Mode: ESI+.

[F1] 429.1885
strong (>30%): 133.0654 [C9H9O+]
medium (5-30%): 105.0691 [C8H9+] 119.0835 134.0665
weak (<5%): 99.0198 103.0556 124.0805 221.1214 280.1288 313.1710
Result: Ion formula probably C24H29O7+. This scan alone may not settle the call. RT 5.4 min.

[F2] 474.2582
strong (>30%): 311.2554 431.2174 [C19H37NaO7P+ loss of C2H5N] 432.2123 [C18H36NNaO7P+ loss of C3H6]
medium (5-30%): 120.9690 [C2H2O4P+] 176.9928 [C3H7NaO5P+] 195.0036 312.2589 413.2057 [C19H35NaO6P+ loss of C2H7NO] 433.2363 [C21H38O7P+ loss of H4NNa] 474.2599 [precursor]
Result: Ion formula probably C21H42NNaO7P+. RT 5.3 min.

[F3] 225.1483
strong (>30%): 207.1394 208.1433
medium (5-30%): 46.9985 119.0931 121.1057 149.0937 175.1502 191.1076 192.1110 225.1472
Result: Ion formula C13H21O3+; adduct and structure open. This scan alone may not settle the call. RT 5.5 min.

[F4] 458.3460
strong (>30%): 121.0655 [C8H9O+] 147.0803 [C10H11O+] 165.0907 [C10H13O2+] 209.1166 [C12H17O3+] 247.2055 [C17H27O+] 291.2325 315.1801 [C16H27O6+ loss of C9H21N]
medium (5-30%): 119.0865 [C9H11+] 133.0863 248.2068
Result: Ion formula probably C25H48NO6+. This scan alone may not settle the call. RT 6.9 min.
Chance of each structure for C25H44O6 [M+NH4]+: CCCCCCCCCc1ccc(OCCOCCOCCOCCOCCO)cc1 0.25 | CC(C)CCCCCCc1ccc(OCCOCCOCCOCCOCCO)cc1 0.03 | other 0.72

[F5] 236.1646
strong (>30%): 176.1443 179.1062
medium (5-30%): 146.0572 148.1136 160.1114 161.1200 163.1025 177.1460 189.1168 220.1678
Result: Likely formula C14H21NO2 ([M+H]+, ion C14H22NO2+). RT 6.5 min.

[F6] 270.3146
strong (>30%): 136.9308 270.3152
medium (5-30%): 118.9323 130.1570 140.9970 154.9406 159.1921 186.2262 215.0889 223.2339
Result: Ion formula probably C18H40N+. Much of the strong signal is not assigned to this ion. RT 5.8 min.

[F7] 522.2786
strong (>30%): 184.0733 [C5H15NO4P+]
medium (5-30%): 124.9982 155.0100 [C3H8O5P+] 173.0209 [C3H10O6P+] 185.0765 337.2726 [C21H37O3+ loss of C3H8NO6P] 338.2739
weak (<5%): 98.9847 109.1009 350.2692 [C21H36NO3+ loss of C3H9O6P]
Result: Tentatively the lipid LPS 18:2 (C24H44NO9P, [M+H]+). RT 5.5 min.

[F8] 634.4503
strong (>30%): 133.0869 [C6H13O3+] 177.1126 [C8H17O4+] 247.2044 [C17H27O+] 291.2310 [C19H31O2+] 335.2542 617.4238 [C33H61O10+ loss of NH3]
medium (5-30%): 121.0681 184.0738 [C9H12O4+•] 292.2344 618.4233 [C32H60NO10+ loss of CH4]
Result: Tentatively Nonoxynol-9, CCCCCCCCCc1ccc(OCCOCCOCCOCCOCCOCCOCCOCCOCCO)cc1 (C33H60O10, [M+NH4]+). Class: Phenol ethers. RT 6.7 min.
Chance of each structure for C33H60O10 [M+NH4]+: Nonoxynol-9, CCCCCCCCCc1ccc(OCCOCCOCCOCCOCCOCCOCCOCCOCCO)cc1 0.50 | CCC(C)CCC(CC)c1ccc(OCCOCCOCCOCCOCCOCCOCCOCCOCCO)cc1 0.07 | CCC(C)CC(C)(CC)c1ccc(OCCOCCOCCOCCOCCOCCOCCOCCOCCO)cc1 0.06 | CCCCCCC(C)(C)c1ccc(OCCOCCOCCOCCOCCOCCOCCOCCOCCO)cc1 0.05 | other 0.32

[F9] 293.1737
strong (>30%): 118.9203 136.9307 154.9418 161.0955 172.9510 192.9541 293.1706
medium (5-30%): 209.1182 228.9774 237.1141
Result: Ion formula C17H25O4+; adduct and structure open. This scan alone may not settle the call. Much of the strong signal is not assigned to this ion. RT 6.5 min.

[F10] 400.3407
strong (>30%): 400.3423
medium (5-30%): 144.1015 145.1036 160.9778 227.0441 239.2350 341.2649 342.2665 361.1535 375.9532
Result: Ion formula C23H46NO4+; adduct and structure open. Much of the strong signal is not assigned to this ion. RT 6.6 min.

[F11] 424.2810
strong (>30%): 252.2670 [C17H34N+ loss of C3H9O6P]
medium (5-30%): 155.0093 [C3H8O5P+] 253.2706 270.2785 [C17H36NO+ loss of C3H7O5P] 271.2797 350.2450 [C17H37NO4P+ loss of C3H6O2] 407.2758 424.2815 [precursor]
weak (<5%): 119.0844 [C9H11+] 422.2019
Result: Tentatively the lipid LPE O-15:1 (C20H42NO6P, [M+H]+). RT 5.7 min.

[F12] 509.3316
strong (>30%): 184.0723 [C5H15NO4P+]
medium (5-30%): 125.0009 129.1034 185.0778 210.9346 227.1414 263.1209 283.1009 305.1013 483.1313
Result: Ion formula probably C24H50N2O7P+. This scan alone may not settle the call. RT 5.2 min.
Chance of each structure for C24H49N2O7P [M+H]+: CCCCCCCCCCCCCCCC(=O)NC(COP(=O)([O-])OCC[N+](C)(C)C)C(=O)O 0.25 | other 0.75

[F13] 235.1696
strong (>30%): 179.1063 [C11H15O2+ from *c1cc(C=O)cc(C(C)(C)C)c1O] 235.1683 [precursor]
medium (5-30%): 107.0500 [C7H7O+ loss of C8H16O] 123.0427 [C7H7O2+ loss of C8H16] 163.0758 [C10H11O2+ loss of C5H12] 180.1096 219.1395
weak (<5%): 91.0571 177.0900 181.1128
Result: Likely 3,5-Ditert-butyl-4-hydroxybenzaldehyde, CC(C)(C)c1cc(C=O)cc(C(C)(C)C)c1O (C15H22O2, [M+H]+). RT 6.1 min.
Chance of each structure for C15H22O2 [M+H]+: 3,5-Ditert-butyl-4-hydroxybenzaldehyde, CC(C)(C)c1cc(C=O)cc(C(C)(C)C)c1O 0.87 | 3,5-Di-tert-butylsalicylaldehyde, CC(C)(C)c1cc(C=O)c(O)c(C(C)(C)C)c1 0.05 | other 0.08

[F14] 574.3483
strong (>30%): 184.0728 [C5H15NO4P+]
medium (5-30%): 125.0007 [C2H6O4P+] 149.0242 [C8H5O3+] 185.0754 193.0484 [C10H9O4+] 385.0932
weak (<5%): 375.0441 435.3243 533.1060
Result: Ion formula probably C29H53NO8P+. RT 6.4 min.

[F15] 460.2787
strong (>30%): 176.9915 [C3H7NaO5P+] 417.2363 [C19H39NaO6P+ loss of C2H5N]
medium (5-30%): 120.9661 123.0431 [C7H7O2+] 136.9298 266.2831 [C18H36N+ loss of C3H8NaO6P] 337.2747 399.2274 [C19H37NaO5P+ loss of C2H7NO] 418.2393 451.2091
Result: Likely formula C21H44NO6P ([M+Na]+, ion C21H44NNaO6P+). RT 6.1 min.

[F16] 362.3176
strong (>30%): 308.3295 [C21H42N+ loss of H3ClO] 326.3406 [C21H44NO+ loss of HCl]
medium (5-30%): 109.1019 [C8H13+] 155.1428 [C10H19O+] 309.3330 327.3442
weak (<5%): 111.1196 136.9270 141.1229 183.1760
Result: Ion formula probably C21H45ClNO+. This scan alone may not settle the call. RT 6.3 min.

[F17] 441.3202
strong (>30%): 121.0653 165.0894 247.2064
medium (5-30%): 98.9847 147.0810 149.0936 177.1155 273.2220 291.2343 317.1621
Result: Likely formula C25H44O6 ([M+H]+, ion C25H45O6+). RT 6.9 min.

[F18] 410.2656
strong (>30%): 238.2510 [C16H32N+ loss of C3H9O6P] 239.2557
medium (5-30%): 113.9621 155.0115 184.0741 256.2644 [C16H34NO+ loss of C3H7O5P] 342.0142 350.2386 359.2411 407.2900
Result: Likely the lipid LPE O-14:1 (C19H40NO6P, [M+H]+). RT 5.2 min.

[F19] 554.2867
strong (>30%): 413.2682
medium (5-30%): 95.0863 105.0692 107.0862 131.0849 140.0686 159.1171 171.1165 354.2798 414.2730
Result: Losses from the precursor: C2H8NO4P to 413.2682. Low-mass fragments fit 171.1165 C13H15+, 159.1171 C12H15+, 131.0849 C10H11+, 107.0862 C8H11+, 95.0863 C7H11+. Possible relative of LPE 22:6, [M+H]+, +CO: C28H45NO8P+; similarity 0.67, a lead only. RT 6.1 min.

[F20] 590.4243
strong (>30%): 133.0867 165.0890 177.1124 247.2033 [C17H27O+] 291.2311 [C19H31O2+]
medium (5-30%): 147.0782 209.1165 [C12H17O3+] 248.2031 447.2560 [C22H39O9+ loss of C9H21N] 573.3992 [C31H57O9+ loss of NH3]
Result: [M+NH4]+ of C31H56O9; a weak lead is CCCCCCCCCc1ccc(OCCOCCOCCOCCOCCOCCOCCOCCO)cc1 or something close to it. Class: Benzene and substituted derivatives. RT 6.8 min.
Chance of each structure for C31H56O9 [M+NH4]+: CCCCCCC(C)(C)c1ccc(OCCOCCOCCOCCOCCOCCOCCOCCO)cc1 0.19 | CCCCCCCCCc1ccc(OCCOCCOCCOCCOCCOCCOCCOCCO)cc1 0.19 | other 0.62

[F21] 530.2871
strong (>30%): 103.0394 [C4H7O3+] 157.0493 [C7H9O4+] 203.1796 [C15H23+] 389.2680 [C24H37O4+ loss of C2H8NO4P]
medium (5-30%): 119.0868 131.0849 [C10H11+] 133.1015 [C10H13+] 269.2247 [C20H29+] 330.2779 [C22H36NO+] 390.2710
Result: Ion formula probably C26H45NO8P+. RT 6.0 min.

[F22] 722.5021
strong (>30%): 133.0857 [C6H13O3+] 165.0884 177.1110 [C8H17O4+] 247.2057 [C17H27O+] 291.2296 [C19H31O2+] 292.2319 722.5053 [precursor]
medium (5-30%): 147.0813 [C10H11O+] 184.0734 [C9H12O4+•] 335.2556 [C21H35O3+]
Result: [M+NH4]+ of C37H68O12; a weak lead is CCCCCCCCCc1ccc(OCCOCCOCCOCCOCCOCCOCCOCCOCCOCCOCCO)cc1 or something close to it. RT 6.7 min.
Chance of each structure for C37H68O12 [M+NH4]+: CCCCCCCCCc1ccc(OCCOCCOCCOCCOCCOCCOCCOCCOCCOCCOCCO)cc1 0.26 | CCCCCCC(C)(C)c1ccc(OCCOCCOCCOCCOCCOCCOCCOCCOCCOCCOCCO)cc1 0.14 | CCC(C)CCC(CC)c1ccc(OCCOCCOCCOCCOCCOCCOCCOCCOCCOCCOCCO)cc1 0.03 | other 0.57

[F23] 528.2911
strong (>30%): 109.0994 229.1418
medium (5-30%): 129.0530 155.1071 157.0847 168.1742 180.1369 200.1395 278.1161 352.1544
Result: Low-mass fragments fit 168.1742 C11H22N+, 155.1071 C9H15O2+. RT 5.3 min.

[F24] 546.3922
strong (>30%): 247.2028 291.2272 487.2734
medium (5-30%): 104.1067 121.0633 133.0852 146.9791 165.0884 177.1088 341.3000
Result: Low-mass fragments fit 104.1067 C5H14NO+. RT 6.8 min.

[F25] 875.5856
strong (>30%): 438.2972
medium (5-30%): 266.2835 [C18H36N+] 267.2865 284.2945 [C18H38NO+] 420.2869 439.3001
weak (<5%): 155.0097 285.2955 364.2597 [C18H39NO4P+] 440.3037
Result: Ion formula probably C42H89N2O12P2+. RT 6.1 min.

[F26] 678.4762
strong (>30%): 133.0866 [C6H13O3+] 177.1120 [C8H17O4+] 247.2057 [C17H27O+] 291.2302 [C19H31O2+] 678.4783 [precursor]
medium (5-30%): 165.0897 [C10H13O2+] 221.1402 [C13H19NO2+•] 248.2071 292.2357 661.4484 [C35H65O11+ loss of NH3]
Result: Ion formula probably C35H68NO11+. RT 6.7 min.

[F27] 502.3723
strong (>30%): 121.0649 [C8H9O+] 133.0862 165.0916 [C10H13O2+] 177.1119 247.2053 [C17H27O+] 291.2293 359.2038 [C18H31O7+ loss of C9H21N]
medium (5-30%): 209.1144 360.2114 433.1919
Result: [M+NH4]+ of C27H48O7; a weak lead is CCCCCCCCCc1ccc(OCCOCCOCCOCCOCCOCCO)cc1 or something close to it. RT 6.9 min.
Chance of each structure for C27H48O7 [M+NH4]+: CCCCCCCCCc1ccc(OCCOCCOCCOCCOCCOCCO)cc1 0.37 | CCCCCCC(C)(C)c1ccc(OCCOCCOCCOCCOCCOCCO)cc1 0.29 | CCC(C)CCC(CC)c1ccc(OCCOCCOCCOCCOCCOCCO)cc1 0.04 | other 0.30

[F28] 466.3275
strong (>30%): 327.2896 [C20H39O3+ loss of C3H10NO3P]
medium (5-30%): 98.9848 [H4O4P+] 142.0286 155.0088 173.0204 [C3H10O6P+] 216.0631 [C5H15NO6P+] 296.2930 [C19H38NO+ loss of C4H11O5P] 328.2969 437.1985 463.2982
Result: Tentatively the lipid LPE O-18:1 (C23H48NO6P, [M+H]+). RT 6.3 min.

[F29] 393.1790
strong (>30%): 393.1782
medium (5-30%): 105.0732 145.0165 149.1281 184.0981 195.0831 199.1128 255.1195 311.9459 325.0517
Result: Ion formula probably C21H26N2NaO4+. Another ion of the same compound would help confirm this. RT 5.5 min.

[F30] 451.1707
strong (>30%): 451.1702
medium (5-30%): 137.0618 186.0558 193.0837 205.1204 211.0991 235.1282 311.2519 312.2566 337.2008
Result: Ion formula probably C24H28NaO7+. Another ion of the same compound would help confirm this. RT 5.4 min.

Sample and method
Source: Homo sapiens
MS platform: maXis
Preparation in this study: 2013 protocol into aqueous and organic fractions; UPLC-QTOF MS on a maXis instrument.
Method: organic extract, maXis
Material: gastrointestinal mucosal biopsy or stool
Data set: Human dataset
Repository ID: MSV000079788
